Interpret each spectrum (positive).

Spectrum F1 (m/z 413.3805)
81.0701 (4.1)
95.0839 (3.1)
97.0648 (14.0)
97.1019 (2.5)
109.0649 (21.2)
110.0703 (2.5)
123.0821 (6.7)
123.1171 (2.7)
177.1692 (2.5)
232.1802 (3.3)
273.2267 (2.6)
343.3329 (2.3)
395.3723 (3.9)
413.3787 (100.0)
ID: Best ion formula, uncertain: C29H49O+. A better scan would help confirm this. RT 9.3 min.
Assigned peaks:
- m/z 81.0701 C6H9+
- m/z 97.0648 C6H9O+
- m/z 97.1019 C7H13+
- m/z 109.0649 C7H9O+
- m/z 123.0821 C8H11O+
- m/z 123.1171 C9H15+
- m/z 413.3787 C29H49O+ (precursor)

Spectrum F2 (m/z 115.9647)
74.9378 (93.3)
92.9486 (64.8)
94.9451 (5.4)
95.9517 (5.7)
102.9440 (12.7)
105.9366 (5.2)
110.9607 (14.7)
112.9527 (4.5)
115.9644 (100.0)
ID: Reads as inorganic or metal-containing ion. RT 10.3 min.

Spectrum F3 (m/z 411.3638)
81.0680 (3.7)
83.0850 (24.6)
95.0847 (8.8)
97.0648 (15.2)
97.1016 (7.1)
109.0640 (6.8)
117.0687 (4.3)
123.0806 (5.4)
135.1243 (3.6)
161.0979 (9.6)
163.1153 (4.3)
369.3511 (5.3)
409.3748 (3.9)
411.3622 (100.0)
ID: Best ion formula, uncertain: C29H47O+. A better scan would help confirm this. RT 9.0 min.

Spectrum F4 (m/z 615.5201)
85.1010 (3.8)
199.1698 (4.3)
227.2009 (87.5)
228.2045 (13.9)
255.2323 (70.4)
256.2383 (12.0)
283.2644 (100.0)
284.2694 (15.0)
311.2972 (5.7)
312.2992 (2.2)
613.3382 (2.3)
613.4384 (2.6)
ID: Best ion formula, uncertain: C36H71O7+. RT 9.1 min.
Assigned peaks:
- m/z 199.1698 C12H23O2+
- m/z 227.2009 C14H27O2+
- m/z 255.2323 C16H31O2+
- m/z 283.2644 C18H35O2+
- m/z 311.2972 C20H39O2+
Ranked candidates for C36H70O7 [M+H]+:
- 0.43 CCCCCCCCCCCCCCCC(=O)OCCOCCOCCOCCOC(=O)CCCCCCCCCCC
- 0.57 other

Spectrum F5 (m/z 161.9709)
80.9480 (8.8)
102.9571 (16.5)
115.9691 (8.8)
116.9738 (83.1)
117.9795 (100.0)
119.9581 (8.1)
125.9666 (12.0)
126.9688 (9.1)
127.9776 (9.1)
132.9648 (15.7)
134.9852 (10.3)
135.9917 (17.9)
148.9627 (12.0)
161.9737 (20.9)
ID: Reads as inorganic or metal-containing ion. A better scan would help confirm this. RT 10.3 min.

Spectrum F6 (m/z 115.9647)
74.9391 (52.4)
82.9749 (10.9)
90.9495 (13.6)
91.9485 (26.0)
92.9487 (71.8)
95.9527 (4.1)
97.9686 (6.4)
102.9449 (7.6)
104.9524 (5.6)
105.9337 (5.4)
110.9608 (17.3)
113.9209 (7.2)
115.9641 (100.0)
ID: Reads as inorganic or metal-containing ion. RT 10.3 min.

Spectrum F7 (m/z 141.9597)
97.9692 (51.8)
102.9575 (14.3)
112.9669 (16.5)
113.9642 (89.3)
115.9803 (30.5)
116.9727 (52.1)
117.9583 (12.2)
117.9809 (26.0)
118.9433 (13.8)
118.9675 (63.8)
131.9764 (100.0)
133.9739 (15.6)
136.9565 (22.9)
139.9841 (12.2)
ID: Reads as inorganic or metal-containing ion. RT 10.3 min.

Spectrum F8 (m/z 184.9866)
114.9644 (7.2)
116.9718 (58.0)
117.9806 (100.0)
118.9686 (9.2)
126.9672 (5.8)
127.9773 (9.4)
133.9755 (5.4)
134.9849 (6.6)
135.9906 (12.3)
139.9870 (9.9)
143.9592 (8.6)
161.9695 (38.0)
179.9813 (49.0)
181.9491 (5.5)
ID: Reads as inorganic or metal-containing ion. RT 10.4 min.

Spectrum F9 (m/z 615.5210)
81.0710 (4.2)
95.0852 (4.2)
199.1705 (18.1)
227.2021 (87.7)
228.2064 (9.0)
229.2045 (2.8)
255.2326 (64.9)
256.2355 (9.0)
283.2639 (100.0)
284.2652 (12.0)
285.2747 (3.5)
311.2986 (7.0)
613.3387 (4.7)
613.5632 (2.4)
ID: Best ion formula, uncertain: C36H71O7+. RT 9.2 min.
Assigned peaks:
- m/z 81.0710 C6H9+
- m/z 95.0852 C7H11+
- m/z 199.1705 C12H23O2+
- m/z 227.2021 C14H27O2+
- m/z 255.2326 C16H31O2+
- m/z 283.2639 C18H35O2+
Ranked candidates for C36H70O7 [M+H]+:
- 0.43 CCCCCCCCCCCCCCCC(=O)OCCOCCOCCOCCOC(=O)CCCCCCCCCCC
- 0.57 other

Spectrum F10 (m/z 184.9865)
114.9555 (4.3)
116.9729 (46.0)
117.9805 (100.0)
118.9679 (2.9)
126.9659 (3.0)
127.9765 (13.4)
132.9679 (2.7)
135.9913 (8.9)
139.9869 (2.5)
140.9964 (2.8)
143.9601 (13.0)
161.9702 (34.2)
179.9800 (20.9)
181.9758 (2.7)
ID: Reads as inorganic or metal-containing ion. RT 10.3 min.

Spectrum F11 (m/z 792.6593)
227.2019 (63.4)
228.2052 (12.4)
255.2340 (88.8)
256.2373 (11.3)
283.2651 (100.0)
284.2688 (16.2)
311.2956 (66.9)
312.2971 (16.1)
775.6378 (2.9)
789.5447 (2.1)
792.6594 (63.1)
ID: Tentatively CCCCCCCCCCCCCCCCCC(=O)OCCOCCOCCOCCOCCOCCOCCOC(=O)CCCCCCCCCCC or a related isomer (C44H86O10, [M+NH4]+). RT 9.2 min.
Assigned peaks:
- m/z 227.2019 C14H27O2+
- m/z 255.2340 C16H31O2+
- m/z 283.2651 C18H35O2+
- m/z 311.2956 C20H39O2+
- m/z 792.6594 C44H90NO10+ (precursor)
Ranked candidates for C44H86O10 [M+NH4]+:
- 0.58 CCCCCCCCCCCCCCCCCC(=O)OCCOCCOCCOCCOCCOCCOCCOC(=O)CCCCCCCCCCC
- 0.42 other

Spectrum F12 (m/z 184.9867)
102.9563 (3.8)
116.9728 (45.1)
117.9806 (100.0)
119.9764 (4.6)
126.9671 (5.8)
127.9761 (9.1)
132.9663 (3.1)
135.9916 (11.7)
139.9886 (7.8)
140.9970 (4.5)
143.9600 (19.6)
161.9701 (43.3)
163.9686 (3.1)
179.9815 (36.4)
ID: Reads as inorganic or metal-containing ion. RT 10.3 min.

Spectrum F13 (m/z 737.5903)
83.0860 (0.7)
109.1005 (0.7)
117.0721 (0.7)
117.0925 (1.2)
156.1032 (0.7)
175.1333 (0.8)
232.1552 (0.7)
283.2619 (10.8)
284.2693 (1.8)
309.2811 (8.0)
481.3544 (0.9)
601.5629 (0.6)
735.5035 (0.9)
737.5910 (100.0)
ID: By mass alone: 156.1032 C8H14NO2+, 117.0925 C6H13O2+, 83.0860 C6H11+. RT 10.0 min.

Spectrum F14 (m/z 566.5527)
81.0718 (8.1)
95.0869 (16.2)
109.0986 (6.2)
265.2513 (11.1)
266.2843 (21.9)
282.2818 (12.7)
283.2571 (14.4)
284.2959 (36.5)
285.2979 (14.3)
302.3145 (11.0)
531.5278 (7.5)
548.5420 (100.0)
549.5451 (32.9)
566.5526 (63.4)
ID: Tentatively the lipid Cer 36:1;O2 (C36H71NO3, [M+H]+). RT 9.2 min.
Assigned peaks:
- m/z 95.0869 C7H11+
- m/z 266.2843 C18H36N+
- m/z 282.2818 C18H36NO+
- m/z 284.2959 C18H38NO+
- m/z 548.5420 C36H70NO2+ (H2O lost)
- m/z 566.5526 C36H72NO3+ (precursor)

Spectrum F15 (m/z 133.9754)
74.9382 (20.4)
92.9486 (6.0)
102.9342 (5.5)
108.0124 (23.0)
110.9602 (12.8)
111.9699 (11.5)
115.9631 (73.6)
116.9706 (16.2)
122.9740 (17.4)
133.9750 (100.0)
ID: Reads as inorganic or metal-containing ion. A better scan would help confirm this. RT 10.3 min.

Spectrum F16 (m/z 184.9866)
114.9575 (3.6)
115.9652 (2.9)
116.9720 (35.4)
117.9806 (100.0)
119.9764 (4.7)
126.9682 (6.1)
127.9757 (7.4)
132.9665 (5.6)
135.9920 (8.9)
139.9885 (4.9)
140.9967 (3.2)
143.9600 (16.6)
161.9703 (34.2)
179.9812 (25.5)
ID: Reads as inorganic or metal-containing ion. RT 10.3 min.

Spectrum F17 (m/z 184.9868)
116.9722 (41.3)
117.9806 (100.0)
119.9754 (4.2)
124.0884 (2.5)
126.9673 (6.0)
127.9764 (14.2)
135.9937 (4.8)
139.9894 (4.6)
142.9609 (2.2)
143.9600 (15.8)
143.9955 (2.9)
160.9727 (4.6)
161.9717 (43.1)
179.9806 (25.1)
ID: Reads as inorganic or metal-containing ion. RT 10.3 min.

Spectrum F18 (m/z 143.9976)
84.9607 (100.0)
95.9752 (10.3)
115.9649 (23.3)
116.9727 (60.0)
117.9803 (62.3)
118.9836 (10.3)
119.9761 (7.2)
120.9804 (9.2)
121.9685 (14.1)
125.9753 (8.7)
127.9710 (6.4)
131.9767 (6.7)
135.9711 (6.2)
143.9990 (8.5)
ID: Reads as inorganic or metal-containing ion. RT 10.4 min.

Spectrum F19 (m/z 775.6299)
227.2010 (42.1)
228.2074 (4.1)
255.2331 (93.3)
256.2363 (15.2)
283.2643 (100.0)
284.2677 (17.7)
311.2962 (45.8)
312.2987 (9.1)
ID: Best ion formula, uncertain: C44H87O10+. This ion alone may not settle the call. RT 9.2 min.
Assigned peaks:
- m/z 227.2010 C14H27O2+
- m/z 255.2331 C16H31O2+
- m/z 283.2643 C18H35O2+
- m/z 311.2962 C20H39O2+

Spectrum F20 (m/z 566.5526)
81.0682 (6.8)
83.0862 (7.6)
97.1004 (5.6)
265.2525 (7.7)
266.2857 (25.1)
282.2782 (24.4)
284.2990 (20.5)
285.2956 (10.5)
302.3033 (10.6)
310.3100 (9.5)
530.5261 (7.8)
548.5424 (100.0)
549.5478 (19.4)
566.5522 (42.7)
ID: C36H72NO3+; most likely C36H71NO3 as [M+H]+. No structure assigned. A better scan would help confirm this. RT 9.3 min.
Assigned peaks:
- m/z 83.0862 C6H11+
- m/z 265.2525 C18H33O+
- m/z 266.2857 C18H36N+
- m/z 548.5424 C36H70NO2+ (H2O lost)
- m/z 566.5522 C36H72NO3+ (precursor)

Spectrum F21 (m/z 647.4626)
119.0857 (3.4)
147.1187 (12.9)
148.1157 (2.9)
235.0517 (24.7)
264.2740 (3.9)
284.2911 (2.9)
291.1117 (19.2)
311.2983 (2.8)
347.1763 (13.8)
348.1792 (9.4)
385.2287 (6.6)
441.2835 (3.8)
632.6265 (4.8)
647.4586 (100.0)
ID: By mass alone: 147.1187 C11H15+, 119.0857 C9H11+. RT 9.2 min.

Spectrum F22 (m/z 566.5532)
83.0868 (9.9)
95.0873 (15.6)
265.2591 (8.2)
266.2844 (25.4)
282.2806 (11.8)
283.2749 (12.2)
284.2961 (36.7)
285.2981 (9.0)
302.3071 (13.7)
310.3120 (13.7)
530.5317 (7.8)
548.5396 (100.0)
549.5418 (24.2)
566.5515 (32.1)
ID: Tentatively the lipid Cer 36:1;O2 (C36H71NO3, [M+H]+). RT 9.3 min.
Assigned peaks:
- m/z 83.0868 C6H11+
- m/z 266.2844 C18H36N+
- m/z 282.2806 C18H36NO+
- m/z 284.2961 C18H38NO+
- m/z 302.3071 C18H40NO2+
- m/z 310.3120 C20H40NO+
- m/z 530.5317 C36H68NO+ (2 H2O lost)
- m/z 548.5396 C36H70NO2+ (H2O lost)
- m/z 566.5515 C36H72NO3+ (precursor)

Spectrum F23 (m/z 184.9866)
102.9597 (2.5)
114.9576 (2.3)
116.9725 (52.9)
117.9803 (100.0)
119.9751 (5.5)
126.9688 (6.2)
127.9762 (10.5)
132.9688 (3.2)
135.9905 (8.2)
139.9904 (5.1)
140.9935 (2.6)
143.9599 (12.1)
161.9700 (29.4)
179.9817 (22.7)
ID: Reads as inorganic or metal-containing ion. RT 10.3 min.

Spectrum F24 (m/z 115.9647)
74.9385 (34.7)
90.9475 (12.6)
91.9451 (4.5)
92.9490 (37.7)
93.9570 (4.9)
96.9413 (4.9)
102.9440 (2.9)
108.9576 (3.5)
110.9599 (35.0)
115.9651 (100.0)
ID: Reads as inorganic or metal-containing ion. RT 10.3 min.

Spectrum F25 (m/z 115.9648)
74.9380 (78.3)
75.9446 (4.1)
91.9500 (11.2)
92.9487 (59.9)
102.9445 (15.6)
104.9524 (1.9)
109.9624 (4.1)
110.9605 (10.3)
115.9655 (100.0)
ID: Reads as inorganic or metal-containing ion. RT 10.3 min.

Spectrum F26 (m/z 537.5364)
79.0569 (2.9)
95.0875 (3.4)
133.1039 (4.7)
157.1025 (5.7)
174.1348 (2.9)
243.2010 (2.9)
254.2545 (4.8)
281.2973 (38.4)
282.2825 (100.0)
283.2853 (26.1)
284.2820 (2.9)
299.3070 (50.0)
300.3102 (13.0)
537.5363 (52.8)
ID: Tentatively N-[2-(hexadecanoylamino)ethyl]hexadecanamide, CCCCCCCCCCCCCCCC(=O)NCCNC(=O)CCCCCCCCCCCCCCC or a related isomer (C34H68N2O2, [M+H]+). Class: Fatty Acyls. RT 9.5 min.
Assigned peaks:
- m/z 157.1025 C12H13+
- m/z 281.2973 C18H37N2+
- m/z 282.2825 C18H36NO+
- m/z 299.3070 C18H39N2O+
- m/z 537.5363 C34H69N2O2+ (precursor)
Ranked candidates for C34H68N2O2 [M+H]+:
- 0.65 N-[2-(hexadecanoylamino)ethyl]hexadecanamide, CCCCCCCCCCCCCCCC(=O)NCCNC(=O)CCCCCCCCCCCCCCC
- 0.35 other

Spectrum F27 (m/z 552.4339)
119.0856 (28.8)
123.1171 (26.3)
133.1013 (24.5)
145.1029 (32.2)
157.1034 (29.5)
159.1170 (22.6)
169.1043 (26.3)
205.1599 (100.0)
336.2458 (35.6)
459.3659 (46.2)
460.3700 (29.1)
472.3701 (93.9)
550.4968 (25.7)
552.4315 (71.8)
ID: By mass alone: 159.1170 C12H15+, 145.1029 C11H13+, 133.1013 C10H13+, 123.1171 C9H15+, 119.0856 C9H11+. RT 10.0 min.

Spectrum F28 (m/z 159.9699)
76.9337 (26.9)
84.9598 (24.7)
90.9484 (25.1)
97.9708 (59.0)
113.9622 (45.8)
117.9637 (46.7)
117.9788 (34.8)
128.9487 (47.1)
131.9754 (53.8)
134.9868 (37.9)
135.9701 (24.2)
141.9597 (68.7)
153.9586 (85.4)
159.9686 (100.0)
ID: Neutral losses: H2O to 141.9597, CO to 131.9754. RT 10.3 min.

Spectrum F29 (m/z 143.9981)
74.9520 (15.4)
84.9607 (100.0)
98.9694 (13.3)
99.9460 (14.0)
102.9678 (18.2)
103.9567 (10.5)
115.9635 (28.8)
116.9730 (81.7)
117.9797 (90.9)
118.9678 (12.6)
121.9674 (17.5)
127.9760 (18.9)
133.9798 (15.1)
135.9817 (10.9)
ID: Reads as inorganic or metal-containing ion. RT 10.3 min.

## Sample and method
Organism: Homo sapiens
Acquired on: maXis
Study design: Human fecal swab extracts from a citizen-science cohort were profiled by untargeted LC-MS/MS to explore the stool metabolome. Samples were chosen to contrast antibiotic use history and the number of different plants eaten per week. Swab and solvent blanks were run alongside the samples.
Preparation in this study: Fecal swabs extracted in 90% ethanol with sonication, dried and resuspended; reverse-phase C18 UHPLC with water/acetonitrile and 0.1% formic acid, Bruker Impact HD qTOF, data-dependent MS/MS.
Extract: 90% ethanol
Material: feces (swab extract)
Dataset: AMG 500 09202016
